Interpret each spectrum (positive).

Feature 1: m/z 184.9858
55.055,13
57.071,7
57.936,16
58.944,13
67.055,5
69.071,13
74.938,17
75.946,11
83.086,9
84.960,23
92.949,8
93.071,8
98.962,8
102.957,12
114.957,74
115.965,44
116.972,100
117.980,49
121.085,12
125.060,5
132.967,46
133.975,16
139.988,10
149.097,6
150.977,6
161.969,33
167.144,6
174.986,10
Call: Likely inorganic or metal-containing ion. (p = 0.80). tR 3.5 min.

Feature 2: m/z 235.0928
56.050,94 C3H6N+ (loss of C5H9NO6)
57.071,26 C4H9+ (loss of C4H6N2O6)
58.066,4 C3H8N+ (loss of C5H7NO6)
74.061,5 C3H8NO+ (loss of C5H7NO5)
86.061,9 C4H8NO+ (loss of C4H7NO5)
88.040,7 C3H6NO2+ (loss of C5H9NO4)
102.056,100 C4H8NO2+ (loss of C4H7NO4)
111.142,4
114.055,9 C5H8NO2+ (loss of C3H7NO4)
132.066,27 C5H10NO3+ (loss of C3H5NO3)
160.061,27 C6H10NO4+ (loss of C2H5NO2)
180.084,5
183.149,4
189.088,13 C7H13N2O4+ (loss of CH2O2)
217.083,9 C8H13N2O5+ (loss of H2O)
235.093,38 precursor
Call: Tentatively Ethylenediaminetriacetic acid, O=C(O)CNCCN(CC(=O)O)CC(=O)O (C8H14N2O6, [M+H]+). Class: Carboxylic acids and derivatives. (p = 0.70). tR 3.4 min.
Possible structures for C8H14N2O6 [M+H]+ (probability): 0.70 Ethylenediaminetriacetic acid, O=C(O)CNCCN(CC(=O)O)CC(=O)O; 0.30 something else

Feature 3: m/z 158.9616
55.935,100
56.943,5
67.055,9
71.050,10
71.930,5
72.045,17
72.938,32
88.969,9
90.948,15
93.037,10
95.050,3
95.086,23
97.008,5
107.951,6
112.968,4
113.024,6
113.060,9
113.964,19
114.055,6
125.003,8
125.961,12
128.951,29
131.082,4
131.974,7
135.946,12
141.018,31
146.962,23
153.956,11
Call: Probably not a sample metabolite as such: iron adduct ion, FeC3H5NO3+. (p = 0.97). tR 3.3 min.

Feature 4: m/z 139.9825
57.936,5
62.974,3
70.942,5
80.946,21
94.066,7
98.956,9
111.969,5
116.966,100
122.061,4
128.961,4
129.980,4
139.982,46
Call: Likely inorganic or metal-containing ion. (p = 0.80). tR 3.0 min.

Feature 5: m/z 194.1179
58.066,50 C3H8N+ (loss of C8H8O2)
64.024,5
107.050,17 C7H7O+ (loss of C4H9NO)
110.996,6
117.883,5
135.044,79 C8H7O2+ (loss of C3H9N)
141.970,11
170.973,16
194.117,100 precursor
Call: Tentatively (4-carboxyphenyl)methyl-trimethylazanium, C[N+](C)(C)Cc1ccc(C(=O)O)cc1 (C11H16NO2, [M]+). (p = 0.55). tR 3.3 min.
Possible structures for C11H16NO2 [M]+ (probability): 0.55 (4-carboxyphenyl)methyl-trimethylazanium, C[N+](C)(C)Cc1ccc(C(=O)O)cc1; 0.06 (3-carboxyphenyl)methyl-trimethylazanium, C[N+](C)(C)Cc1cccc(C(=O)O)c1; 0.39 something else

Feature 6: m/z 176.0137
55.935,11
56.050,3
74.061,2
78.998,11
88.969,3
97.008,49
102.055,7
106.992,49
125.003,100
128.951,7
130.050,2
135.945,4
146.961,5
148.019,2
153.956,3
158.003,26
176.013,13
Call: Neutral losses: H2O to 158.003. Formula: undetermined. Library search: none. tR 3.3 min.

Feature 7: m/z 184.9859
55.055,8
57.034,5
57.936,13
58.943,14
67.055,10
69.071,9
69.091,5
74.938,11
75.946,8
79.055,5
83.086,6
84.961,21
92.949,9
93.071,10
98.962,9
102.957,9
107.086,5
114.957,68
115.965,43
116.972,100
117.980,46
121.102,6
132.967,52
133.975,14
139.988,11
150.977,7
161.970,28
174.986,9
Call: Likely inorganic or metal-containing ion. (p = 0.80). tR 3.0 min.

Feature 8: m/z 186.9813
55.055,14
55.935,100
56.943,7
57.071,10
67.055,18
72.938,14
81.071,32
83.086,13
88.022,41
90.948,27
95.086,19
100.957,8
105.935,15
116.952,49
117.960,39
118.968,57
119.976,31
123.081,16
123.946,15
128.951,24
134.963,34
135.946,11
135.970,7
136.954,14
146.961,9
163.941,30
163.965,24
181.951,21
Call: Likely inorganic or metal-containing ion. (p = 0.80). tR 3.1 min.

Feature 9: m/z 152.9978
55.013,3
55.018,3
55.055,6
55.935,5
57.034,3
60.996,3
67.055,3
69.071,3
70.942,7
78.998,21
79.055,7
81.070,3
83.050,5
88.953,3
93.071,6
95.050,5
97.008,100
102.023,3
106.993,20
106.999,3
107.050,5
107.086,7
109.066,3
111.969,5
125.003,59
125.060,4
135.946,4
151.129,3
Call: Likely metal adduct ion. (p = 0.77). tR 3.5 min.

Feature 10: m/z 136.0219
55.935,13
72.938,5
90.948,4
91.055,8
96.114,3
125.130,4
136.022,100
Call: Likely inorganic or metal-containing ion. (p = 0.80). tR 3.0 min.

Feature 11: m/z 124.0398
92.924,4
96.045,18 C5H6NO+ (loss of CO)
104.883,4
105.958,5
112.040,24
124.040,100 precursor
Call: Best ion formula, uncertain: C6H6NO2+. (p = 0.63). tR 3.3 min.

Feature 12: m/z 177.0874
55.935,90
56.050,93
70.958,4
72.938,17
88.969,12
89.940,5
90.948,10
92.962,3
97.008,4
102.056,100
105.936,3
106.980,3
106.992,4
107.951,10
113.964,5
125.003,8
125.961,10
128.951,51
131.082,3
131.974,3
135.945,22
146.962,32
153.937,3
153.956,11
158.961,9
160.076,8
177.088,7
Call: Tentatively Ethylenediaminediacetic acid, O=C(O)CNCCNCC(=O)O (C6H12N2O4, [M+H]+). Some main peaks are unassigned, so the spectrum may be mixed. tR 3.2 min.

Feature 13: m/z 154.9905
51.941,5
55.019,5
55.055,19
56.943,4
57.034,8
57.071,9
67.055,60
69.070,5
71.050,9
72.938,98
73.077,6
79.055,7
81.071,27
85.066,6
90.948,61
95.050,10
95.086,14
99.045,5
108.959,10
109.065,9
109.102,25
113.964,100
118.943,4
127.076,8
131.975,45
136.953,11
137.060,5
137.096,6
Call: Probably not a sample metabolite as such: iron adduct ion, FeC4H7N2O+. (p = 0.95). tR 3.3 min.

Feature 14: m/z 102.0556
56.050,14 C3H6N+ (loss of CH2O2)
56.059,2
56.966,49
57.034,19 C3H5O+ (loss of CH3NO)
57.071,3
58.066,6 C3H8N+ (loss of CO2)
60.045,7 C2H6NO+ (loss of C2H2O)
74.061,17 C3H8NO+ (loss of CO)
74.097,3
84.045,12 C4H6NO+ (loss of H2O)
85.029,100 C4H5O2+ (loss of NH3)
97.008,11
102.055,19 precursor
Call: C4H8NO2+; most likely C4H7NO2 as [M+H]+. No structure assigned. (p = 0.73). tR 3.3 min.
Possible structures for C4H7NO2 [M+H]+ (probability): 0.26 Acetoacetamide, CC(=O)CC(N)=O; 0.74 something else

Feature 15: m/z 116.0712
50.039,3
50.895,3
57.035,3
70.066,100 C4H8N+ pyrrolinium (proline/pyrrolidine immonium)
71.050,3
74.938,4
78.968,3
88.076,19 C4H10NO+ (loss of CO)
93.037,10
116.071,22 precursor
Call: [M+H]+ of C5H9NO2, probably Proline, O=C(O)C1CCCN1. (p = 0.72). tR 3.5 min.
Possible structures for C5H9NO2 [M+H]+ (probability): 0.72 Proline, O=C(O)C1CCCN1; 0.28 something else

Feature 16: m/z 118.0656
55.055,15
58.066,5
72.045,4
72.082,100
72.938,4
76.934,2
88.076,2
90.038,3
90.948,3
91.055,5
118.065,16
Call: Best ion formula, uncertain: C8H8N+. Some main peaks are unassigned, so the spectrum may be mixed. tR 3.5 min.

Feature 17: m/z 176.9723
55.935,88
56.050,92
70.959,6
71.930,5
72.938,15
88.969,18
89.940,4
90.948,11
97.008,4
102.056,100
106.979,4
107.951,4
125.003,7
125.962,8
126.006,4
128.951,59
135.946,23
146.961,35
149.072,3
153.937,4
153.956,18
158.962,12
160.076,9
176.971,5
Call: Probably not a sample metabolite as such: iron adduct ion, FeC3H7NO4+. A better scan would help confirm this. (p = 0.92). tR 3.1 min.

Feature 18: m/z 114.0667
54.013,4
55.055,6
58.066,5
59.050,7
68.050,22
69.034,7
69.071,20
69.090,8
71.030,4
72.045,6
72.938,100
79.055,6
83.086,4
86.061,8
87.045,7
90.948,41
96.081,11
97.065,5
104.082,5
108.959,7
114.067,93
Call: Best ion formula, uncertain: C4H8N3O+. tR 3.3 min.

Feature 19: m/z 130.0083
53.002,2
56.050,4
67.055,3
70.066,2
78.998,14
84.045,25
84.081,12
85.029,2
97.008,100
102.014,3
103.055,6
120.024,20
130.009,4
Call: Probably not a sample metabolite as such: aluminium adduct ion, AlC3H5NO3+. (p = 0.52). tR 3.5 min.

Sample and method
Organism: Mus musculus domesticus
MS platform: Q Exactive
Material: serum
Data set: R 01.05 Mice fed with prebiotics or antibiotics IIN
Tags: Mice serum, antibiotics, prebiotics
